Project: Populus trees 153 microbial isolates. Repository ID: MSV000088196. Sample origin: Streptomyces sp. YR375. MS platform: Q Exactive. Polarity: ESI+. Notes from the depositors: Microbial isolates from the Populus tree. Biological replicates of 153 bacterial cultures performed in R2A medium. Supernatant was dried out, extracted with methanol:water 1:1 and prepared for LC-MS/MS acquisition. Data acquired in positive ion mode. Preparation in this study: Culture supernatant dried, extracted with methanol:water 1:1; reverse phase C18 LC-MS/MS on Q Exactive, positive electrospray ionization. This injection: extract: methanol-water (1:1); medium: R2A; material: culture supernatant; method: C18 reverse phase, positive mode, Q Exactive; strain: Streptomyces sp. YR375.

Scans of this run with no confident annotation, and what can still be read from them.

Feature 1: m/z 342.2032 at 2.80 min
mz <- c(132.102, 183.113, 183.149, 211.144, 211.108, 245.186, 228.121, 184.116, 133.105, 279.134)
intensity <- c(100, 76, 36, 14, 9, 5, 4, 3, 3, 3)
Ion C16H28N3O5+, likely [M+H]+ of C16H27N3O5; structure open. Confidence 0.80.

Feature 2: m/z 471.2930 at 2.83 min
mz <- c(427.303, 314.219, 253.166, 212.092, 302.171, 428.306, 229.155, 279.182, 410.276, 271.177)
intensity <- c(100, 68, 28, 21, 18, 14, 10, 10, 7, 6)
Losses from the precursor: CO2 to 427.303. No formula scored well. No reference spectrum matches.

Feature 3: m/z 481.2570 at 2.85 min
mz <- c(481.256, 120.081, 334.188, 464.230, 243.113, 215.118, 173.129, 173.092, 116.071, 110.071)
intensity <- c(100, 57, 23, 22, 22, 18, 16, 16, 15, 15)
Losses from the precursor: NH3 to 464.230. Best ion formula, uncertain: C25H33N6O4+. This scan alone may not settle the call. Confidence 0.73.
